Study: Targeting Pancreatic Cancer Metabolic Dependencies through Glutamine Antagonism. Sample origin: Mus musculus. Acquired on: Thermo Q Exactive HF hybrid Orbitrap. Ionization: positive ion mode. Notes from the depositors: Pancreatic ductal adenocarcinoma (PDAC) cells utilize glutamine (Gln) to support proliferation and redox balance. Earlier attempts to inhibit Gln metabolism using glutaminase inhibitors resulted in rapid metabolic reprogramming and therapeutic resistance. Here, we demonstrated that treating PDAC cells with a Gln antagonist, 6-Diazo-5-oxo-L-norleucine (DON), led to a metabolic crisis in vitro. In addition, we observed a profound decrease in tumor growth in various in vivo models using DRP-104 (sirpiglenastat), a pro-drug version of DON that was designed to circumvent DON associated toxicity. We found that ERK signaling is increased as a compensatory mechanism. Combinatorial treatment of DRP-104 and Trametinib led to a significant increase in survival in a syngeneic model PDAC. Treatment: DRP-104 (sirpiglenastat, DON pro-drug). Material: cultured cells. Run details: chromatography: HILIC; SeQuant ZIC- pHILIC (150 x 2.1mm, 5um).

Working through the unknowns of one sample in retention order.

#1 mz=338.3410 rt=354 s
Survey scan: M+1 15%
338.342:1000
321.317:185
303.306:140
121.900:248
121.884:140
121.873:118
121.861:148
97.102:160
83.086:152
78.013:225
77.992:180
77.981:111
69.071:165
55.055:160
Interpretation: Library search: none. No formula scored well. Losses from the precursor: NH3 to 321.317, H2O + NH3 to 303.306.

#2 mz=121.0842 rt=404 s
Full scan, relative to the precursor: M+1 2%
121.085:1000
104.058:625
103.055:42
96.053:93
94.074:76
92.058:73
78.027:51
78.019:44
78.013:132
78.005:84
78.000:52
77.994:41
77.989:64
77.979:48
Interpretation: Ion formula probably C8H10N+. The selected precursor is its M+1 isotope peak.

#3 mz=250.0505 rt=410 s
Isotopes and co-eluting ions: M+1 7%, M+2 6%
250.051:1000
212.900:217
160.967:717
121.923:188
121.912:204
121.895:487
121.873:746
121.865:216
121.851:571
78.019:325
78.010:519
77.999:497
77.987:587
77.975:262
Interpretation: Reads as inorganic or metal-containing ion. Confidence 0.80.

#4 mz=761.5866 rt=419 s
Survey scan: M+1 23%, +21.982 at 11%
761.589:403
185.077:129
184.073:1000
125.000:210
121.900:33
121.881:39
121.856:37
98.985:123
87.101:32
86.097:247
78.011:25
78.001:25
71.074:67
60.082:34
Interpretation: The ion is C42H83NO8P+. Likely class: Glycerophospholipids. The selected precursor is its M+1 isotope peak. Confidence 0.97.

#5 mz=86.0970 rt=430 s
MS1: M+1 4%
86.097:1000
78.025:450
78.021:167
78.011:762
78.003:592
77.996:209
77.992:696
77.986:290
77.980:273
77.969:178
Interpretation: Ion formula probably C5H12N+. Some main peaks are unassigned, so the spectrum may be mixed.

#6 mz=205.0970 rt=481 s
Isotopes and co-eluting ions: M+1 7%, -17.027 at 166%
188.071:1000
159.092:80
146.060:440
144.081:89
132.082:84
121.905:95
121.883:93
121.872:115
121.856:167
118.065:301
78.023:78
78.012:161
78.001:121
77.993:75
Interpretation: Likely Tryptophan, NC(Cc1c[nH]c2ccccc12)C(=O)O (C11H12N2O2, [M+H]+). Likely class: Indoles and derivatives. Confidence 0.86.
Fragment ions: 118.065 C8H8N+ (piece *c1c[nH]c2ccccc12); 132.082 C9H10N+ (piece *Cc1c[nH]c2ccccc12); 144.081 C10H10N+ (CH3NO2 lost); 146.060 C9H8NO+ (C2H5NO lost); 159.092 C10H11N2+ tryptophan immonium; 188.071 C11H10NO2+ (NH3 lost)
Structure candidates for C11H12N2O2 [M+H]+, most likely first: Tryptophan, NC(Cc1c[nH]c2ccccc12)C(=O)O 0.86; other 0.14

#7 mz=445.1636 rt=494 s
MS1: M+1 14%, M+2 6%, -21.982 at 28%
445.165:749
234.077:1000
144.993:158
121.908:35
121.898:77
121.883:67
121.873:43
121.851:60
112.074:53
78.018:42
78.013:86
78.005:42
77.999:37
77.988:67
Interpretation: Ion formula probably C14H34N2NaO8S2+. Another ion of the same compound would help confirm this.

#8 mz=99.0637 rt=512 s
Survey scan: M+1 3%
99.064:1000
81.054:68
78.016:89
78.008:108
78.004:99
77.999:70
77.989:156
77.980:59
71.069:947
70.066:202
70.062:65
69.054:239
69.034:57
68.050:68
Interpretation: Ion formula probably C5H8NO+. The selected precursor is its M+1 isotope peak.

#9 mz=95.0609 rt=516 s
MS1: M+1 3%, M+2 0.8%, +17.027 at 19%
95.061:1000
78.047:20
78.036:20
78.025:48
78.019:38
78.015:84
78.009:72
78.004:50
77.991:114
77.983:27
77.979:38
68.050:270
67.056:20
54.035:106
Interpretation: The ion is C5H7N2+.

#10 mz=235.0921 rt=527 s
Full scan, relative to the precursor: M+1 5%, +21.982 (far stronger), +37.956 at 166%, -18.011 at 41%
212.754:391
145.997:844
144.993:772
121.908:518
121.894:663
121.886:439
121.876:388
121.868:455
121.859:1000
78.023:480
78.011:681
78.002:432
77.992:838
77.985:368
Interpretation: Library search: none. No formula scored well.

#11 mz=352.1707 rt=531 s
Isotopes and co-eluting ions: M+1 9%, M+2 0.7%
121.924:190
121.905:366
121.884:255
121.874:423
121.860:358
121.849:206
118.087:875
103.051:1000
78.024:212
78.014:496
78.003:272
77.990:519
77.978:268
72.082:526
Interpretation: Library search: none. No formula scored well.

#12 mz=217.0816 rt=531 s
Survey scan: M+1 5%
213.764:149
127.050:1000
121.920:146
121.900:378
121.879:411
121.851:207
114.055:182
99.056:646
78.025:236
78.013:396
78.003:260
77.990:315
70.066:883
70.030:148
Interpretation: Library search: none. Ranked ion formulas (unconfirmed): C8H13N2O5+, score 0.44.

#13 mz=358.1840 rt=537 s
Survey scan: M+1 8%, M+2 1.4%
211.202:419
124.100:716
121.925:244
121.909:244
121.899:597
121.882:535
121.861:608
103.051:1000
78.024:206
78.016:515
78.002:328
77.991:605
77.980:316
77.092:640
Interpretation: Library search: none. No formula scored well.

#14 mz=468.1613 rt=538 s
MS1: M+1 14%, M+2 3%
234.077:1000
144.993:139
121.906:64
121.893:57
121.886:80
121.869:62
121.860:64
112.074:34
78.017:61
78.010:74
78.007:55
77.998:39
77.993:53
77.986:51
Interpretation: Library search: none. No formula scored well.

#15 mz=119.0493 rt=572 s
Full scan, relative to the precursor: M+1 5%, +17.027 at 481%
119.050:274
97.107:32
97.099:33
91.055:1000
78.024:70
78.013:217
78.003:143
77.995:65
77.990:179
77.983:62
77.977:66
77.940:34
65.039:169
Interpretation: Ion formula probably C8H7O+. Confidence 0.51.
Fragment ions: 65.039 C5H5+ (C3H2O lost); 91.055 C7H7+ (CO lost); 119.050 C8H7O+ precursor
Structure candidates for C8H8O2 [M+H-H2O]+, most likely first: Phenylacetic acid, O=C(O)Cc1ccccc1 0.30; other 0.70

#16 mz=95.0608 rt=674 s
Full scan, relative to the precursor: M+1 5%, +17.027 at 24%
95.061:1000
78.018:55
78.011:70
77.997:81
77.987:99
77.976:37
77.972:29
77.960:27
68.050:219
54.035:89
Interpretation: The ion is C5H7N2+.

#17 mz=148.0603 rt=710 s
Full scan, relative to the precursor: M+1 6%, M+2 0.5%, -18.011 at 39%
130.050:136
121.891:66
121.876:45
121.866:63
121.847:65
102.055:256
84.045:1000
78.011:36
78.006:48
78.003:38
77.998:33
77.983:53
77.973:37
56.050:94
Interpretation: Likely glutamic acid, NC(CCC(=O)O)C(=O)O (C5H9NO4, [M+H]+). Likely class: Carboxylic acids and derivatives. Confidence 0.89.
Fragment ions: 56.050 C3H6N+ (C2H4O4 lost); 84.045 C4H6NO+ (CH2O2 + H2O lost); 102.055 C4H8NO2+ (CH2O2 lost); 130.050 C5H8NO3+ (H2O lost)
Structure candidates for C5H9NO4 [M+H]+, most likely first: glutamic acid, NC(CCC(=O)O)C(=O)O 0.89; other 0.11

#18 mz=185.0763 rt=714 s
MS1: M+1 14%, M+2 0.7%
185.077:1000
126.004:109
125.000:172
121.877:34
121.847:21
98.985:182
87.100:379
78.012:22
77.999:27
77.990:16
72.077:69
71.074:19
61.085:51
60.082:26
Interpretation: The ion is C5H15NO4P+. The selected precursor is its M+1 isotope peak.

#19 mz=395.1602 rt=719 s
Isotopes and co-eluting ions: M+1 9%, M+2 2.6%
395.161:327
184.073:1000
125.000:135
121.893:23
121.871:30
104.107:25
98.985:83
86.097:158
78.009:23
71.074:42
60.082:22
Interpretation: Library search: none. Ranked ion formulas (unconfirmed): C14H29N4O5P2+, score 0.27.

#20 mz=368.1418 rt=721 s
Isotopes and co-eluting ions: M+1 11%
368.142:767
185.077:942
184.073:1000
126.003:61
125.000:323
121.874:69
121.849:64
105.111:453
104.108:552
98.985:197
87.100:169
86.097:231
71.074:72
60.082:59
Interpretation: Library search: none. No formula scored well.

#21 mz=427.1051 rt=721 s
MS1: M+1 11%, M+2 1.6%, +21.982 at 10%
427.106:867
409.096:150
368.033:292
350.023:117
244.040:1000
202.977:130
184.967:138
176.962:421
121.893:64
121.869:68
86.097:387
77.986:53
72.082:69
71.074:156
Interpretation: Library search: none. No formula scored well.

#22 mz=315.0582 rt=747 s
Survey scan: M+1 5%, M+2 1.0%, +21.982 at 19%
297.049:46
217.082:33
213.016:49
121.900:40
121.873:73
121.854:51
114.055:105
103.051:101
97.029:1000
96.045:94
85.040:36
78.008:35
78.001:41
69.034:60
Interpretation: Tentatively Phosphoribosyl-N-formylglycineamide, O=CNCC(=O)NC1OC(COP(=O)(O)O)C(O)C1O (C8H15N2O9P, [M+H]+). Confidence 0.53.
Fragment ions: 69.034 C4H5O+; 96.045 C5H6NO+; 97.029 C5H5O2+; 103.051 C3H7N2O2+; 114.055 C5H8NO2+; 213.016 C7H5N2O6+; 297.049 C8H14N2O8P+ (H2O lost)
Structure candidates for C8H15N2O9P [M+H]+, most likely first: Phosphoribosyl-N-formylglycineamide, O=CNCC(=O)NC1OC(COP(=O)(O)O)C(O)C1O 0.53; O=CNCC(=O)NC1OCC(O)C(O)C1OP(=O)(O)O 0.04; NC(=O)CN(C=O)C1OC(CO)C(O)C1OP(=O)(O)O 0.04; other 0.39

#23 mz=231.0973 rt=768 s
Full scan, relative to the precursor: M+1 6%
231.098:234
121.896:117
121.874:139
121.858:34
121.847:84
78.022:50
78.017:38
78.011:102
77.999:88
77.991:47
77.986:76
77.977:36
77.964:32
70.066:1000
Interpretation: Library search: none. Ranked ion formulas (unconfirmed): C9H15N2O5+, score 0.12.

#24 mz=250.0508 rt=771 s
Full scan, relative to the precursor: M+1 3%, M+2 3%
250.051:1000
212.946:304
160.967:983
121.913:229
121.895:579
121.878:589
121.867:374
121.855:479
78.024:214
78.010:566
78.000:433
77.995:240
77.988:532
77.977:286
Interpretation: Reads as inorganic or metal-containing ion. Confidence 0.80.

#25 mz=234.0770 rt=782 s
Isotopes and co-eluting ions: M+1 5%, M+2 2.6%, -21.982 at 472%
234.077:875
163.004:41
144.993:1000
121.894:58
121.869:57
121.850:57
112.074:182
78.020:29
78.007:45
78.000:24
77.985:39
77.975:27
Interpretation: Likely formula C7H17NO4S ([M+Na]+, ion C7H17NNaO4S+). Likely class: Organic sulfonic acids and derivatives. Confidence 0.85.
Fragment ions: 112.074 C4H11NNaO+; 144.993 C3H6NaO3S+ (C4H11NO lost); 163.004 C3H8NaO4S+ (C4H9N lost); 234.077 C7H17NNaO4S+ precursor
Structure candidates for C7H17NO4S [M+Na]+, most likely first: C[N+](C)(CCO)CCCS(=O)(=O)[O-] 0.32; other 0.68

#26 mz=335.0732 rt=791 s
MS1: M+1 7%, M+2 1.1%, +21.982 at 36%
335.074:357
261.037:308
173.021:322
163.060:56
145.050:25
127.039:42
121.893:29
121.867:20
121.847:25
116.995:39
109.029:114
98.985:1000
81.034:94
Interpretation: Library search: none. No formula scored well. Losses from the precursor: C6H10O5 to 173.021.

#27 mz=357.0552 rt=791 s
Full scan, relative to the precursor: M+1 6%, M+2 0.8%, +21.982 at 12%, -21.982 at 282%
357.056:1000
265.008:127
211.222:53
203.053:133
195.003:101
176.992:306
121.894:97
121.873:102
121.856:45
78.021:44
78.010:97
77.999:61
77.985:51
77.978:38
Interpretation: Ion formula probably C9H19NaO11P+.

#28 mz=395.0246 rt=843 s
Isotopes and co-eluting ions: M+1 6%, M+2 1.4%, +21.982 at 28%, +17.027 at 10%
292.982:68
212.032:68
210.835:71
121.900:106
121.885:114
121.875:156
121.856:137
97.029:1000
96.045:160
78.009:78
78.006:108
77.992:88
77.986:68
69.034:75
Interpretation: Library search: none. No formula scored well.

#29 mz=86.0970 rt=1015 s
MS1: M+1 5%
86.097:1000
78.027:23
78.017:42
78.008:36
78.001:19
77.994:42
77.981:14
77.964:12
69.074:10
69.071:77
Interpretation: Ion formula probably C5H12N+.
